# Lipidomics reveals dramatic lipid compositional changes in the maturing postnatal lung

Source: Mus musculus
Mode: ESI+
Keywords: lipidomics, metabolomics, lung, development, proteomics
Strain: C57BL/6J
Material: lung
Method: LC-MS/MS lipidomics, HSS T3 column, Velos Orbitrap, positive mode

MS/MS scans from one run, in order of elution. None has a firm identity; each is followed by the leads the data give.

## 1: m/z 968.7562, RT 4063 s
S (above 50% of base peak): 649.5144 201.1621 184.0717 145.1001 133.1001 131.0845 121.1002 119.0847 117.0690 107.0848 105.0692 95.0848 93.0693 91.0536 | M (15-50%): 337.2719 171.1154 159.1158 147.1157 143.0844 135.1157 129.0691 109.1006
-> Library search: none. No confident formula. Small ions: 131.0845 C10H11+, 119.0847 C9H11+, 91.0536 C7H7+.

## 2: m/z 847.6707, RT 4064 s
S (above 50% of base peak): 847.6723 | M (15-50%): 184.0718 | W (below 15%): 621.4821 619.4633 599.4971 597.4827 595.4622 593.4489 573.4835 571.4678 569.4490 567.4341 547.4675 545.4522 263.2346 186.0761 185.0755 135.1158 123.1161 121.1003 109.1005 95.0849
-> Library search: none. No confident formula. Small ions: 121.1003 C9H13+, 109.1005 C8H13+, 95.0849 C7H11+.

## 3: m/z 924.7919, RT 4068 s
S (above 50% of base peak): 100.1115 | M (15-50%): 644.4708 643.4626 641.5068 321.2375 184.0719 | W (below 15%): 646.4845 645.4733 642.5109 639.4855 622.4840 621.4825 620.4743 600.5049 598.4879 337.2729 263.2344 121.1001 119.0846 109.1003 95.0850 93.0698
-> Ion formula probably C59H106NO6+. (p = 0.77)

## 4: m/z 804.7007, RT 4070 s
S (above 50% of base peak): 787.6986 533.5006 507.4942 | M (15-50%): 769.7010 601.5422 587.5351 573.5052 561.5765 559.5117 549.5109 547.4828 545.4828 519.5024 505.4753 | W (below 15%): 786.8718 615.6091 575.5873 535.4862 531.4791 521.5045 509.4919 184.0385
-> Ion formula probably C50H94NO6+.

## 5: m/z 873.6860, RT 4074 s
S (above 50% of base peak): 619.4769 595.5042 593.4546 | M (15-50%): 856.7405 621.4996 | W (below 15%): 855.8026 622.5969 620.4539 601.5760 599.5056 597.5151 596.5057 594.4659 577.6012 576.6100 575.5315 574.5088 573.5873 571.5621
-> Likely formula C55H94O6 ([M+Na]+, ion C55H94NaO6+). A better scan would help confirm this. (p = 0.91)

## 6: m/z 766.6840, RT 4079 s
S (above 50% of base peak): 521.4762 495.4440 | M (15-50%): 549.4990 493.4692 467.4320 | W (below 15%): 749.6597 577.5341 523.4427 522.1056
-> Composition C47H92NO6+; not identified further.

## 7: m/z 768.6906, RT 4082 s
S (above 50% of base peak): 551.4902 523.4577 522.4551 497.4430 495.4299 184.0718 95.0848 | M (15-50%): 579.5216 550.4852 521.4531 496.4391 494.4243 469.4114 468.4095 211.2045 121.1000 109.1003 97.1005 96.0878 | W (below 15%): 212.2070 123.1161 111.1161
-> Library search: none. No confident formula. Small ions: 109.1003 C8H13+, 97.1005 C7H13+, 95.0848 C7H11+.

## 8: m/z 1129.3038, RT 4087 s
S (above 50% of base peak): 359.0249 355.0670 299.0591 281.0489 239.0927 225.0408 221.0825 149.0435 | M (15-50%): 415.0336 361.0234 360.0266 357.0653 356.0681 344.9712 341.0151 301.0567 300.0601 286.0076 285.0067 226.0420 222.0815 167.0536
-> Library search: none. No confident formula. Small ions: 149.0435 C5H9O5+.

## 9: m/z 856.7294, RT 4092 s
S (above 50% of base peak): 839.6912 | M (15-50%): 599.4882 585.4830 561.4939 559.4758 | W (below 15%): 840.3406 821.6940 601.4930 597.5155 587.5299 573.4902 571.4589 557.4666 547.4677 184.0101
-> Composition C54H98NO6+; not identified further. A better scan would help confirm this.

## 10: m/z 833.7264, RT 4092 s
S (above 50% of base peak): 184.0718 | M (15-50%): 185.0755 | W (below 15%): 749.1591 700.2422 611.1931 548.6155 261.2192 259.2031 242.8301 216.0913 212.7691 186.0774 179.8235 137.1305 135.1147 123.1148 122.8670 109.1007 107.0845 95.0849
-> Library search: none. No confident formula. Small ions: 109.1007 C8H13+, 95.0849 C7H11+.

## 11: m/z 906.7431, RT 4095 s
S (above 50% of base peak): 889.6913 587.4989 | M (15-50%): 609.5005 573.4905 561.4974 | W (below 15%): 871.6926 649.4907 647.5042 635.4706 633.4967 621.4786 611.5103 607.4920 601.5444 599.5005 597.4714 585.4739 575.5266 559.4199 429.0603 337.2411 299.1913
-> Ion formula probably C58H100NO6+. A better scan would help confirm this.

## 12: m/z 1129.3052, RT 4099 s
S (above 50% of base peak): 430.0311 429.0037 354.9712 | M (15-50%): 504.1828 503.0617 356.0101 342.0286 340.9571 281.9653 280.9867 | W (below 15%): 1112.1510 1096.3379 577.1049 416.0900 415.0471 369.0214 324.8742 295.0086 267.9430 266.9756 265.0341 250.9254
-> Likely siloxane background ion. A better scan would help confirm this. (p = 0.93)

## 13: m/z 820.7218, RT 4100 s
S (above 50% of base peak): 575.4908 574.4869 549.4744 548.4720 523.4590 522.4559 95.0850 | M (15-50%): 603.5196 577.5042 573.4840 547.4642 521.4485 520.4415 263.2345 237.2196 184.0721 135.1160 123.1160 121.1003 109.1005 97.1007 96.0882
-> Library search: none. No confident formula. Small ions: 123.1160 C9H15+, 109.1005 C8H13+, 95.0850 C7H11+.

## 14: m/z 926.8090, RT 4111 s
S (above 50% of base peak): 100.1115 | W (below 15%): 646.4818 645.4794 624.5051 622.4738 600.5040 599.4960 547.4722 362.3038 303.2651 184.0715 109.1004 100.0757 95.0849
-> Ion formula probably C59H108NO6+. A better scan would help confirm this. (p = 0.84)

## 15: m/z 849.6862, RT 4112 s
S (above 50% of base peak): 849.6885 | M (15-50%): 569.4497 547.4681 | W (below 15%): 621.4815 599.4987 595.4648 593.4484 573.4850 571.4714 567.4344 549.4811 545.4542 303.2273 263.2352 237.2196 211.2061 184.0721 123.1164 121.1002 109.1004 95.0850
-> Ion formula probably C53H94NaO6+.

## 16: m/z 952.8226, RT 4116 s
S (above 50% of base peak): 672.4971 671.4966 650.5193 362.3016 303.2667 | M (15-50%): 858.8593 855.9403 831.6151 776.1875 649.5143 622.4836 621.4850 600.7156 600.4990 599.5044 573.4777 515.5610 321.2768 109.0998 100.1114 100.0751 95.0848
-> Ion formula probably C61H110NO6+.

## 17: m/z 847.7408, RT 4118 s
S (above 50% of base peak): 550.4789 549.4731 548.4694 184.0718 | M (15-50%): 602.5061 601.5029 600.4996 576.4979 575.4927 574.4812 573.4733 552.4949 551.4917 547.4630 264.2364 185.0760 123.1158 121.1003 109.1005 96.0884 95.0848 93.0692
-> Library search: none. No confident formula. Small ions: 123.1158 C9H15+, 109.1005 C8H13+, 95.0848 C7H11+.

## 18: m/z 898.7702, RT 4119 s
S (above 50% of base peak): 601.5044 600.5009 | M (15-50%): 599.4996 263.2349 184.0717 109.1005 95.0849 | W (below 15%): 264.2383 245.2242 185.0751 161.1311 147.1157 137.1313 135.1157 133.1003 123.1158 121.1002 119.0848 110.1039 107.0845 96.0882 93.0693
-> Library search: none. No confident formula. Small ions: 123.1158 C9H15+, 109.1005 C8H13+, 95.0849 C7H11+.

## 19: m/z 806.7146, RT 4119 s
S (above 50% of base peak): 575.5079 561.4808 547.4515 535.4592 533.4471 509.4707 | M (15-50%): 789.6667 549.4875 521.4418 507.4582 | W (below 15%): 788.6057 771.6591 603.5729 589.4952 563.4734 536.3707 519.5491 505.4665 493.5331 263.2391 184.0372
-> Composition C50H96NO6+; not identified further. Some main peaks are unassigned, so the spectrum may be mixed.

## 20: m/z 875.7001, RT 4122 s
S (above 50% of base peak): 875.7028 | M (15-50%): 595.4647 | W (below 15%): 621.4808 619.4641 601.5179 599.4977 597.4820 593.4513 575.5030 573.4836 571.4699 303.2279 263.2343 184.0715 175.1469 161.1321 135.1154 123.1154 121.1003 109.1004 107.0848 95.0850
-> Ion formula probably C55H96NaO6+.

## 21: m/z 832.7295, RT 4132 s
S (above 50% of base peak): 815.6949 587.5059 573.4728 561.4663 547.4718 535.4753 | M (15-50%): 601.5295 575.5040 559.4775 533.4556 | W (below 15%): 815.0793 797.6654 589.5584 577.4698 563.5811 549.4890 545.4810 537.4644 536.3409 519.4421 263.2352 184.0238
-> Composition C52H98NO6+; not identified further. A better scan would help confirm this.

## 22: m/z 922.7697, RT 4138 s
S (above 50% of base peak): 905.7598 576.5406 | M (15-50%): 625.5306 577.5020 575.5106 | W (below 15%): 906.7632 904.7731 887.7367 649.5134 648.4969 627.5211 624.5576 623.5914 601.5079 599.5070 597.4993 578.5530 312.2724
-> Composition C59H102NO6+; not identified further. The selected precursor is its M+2 isotope peak.
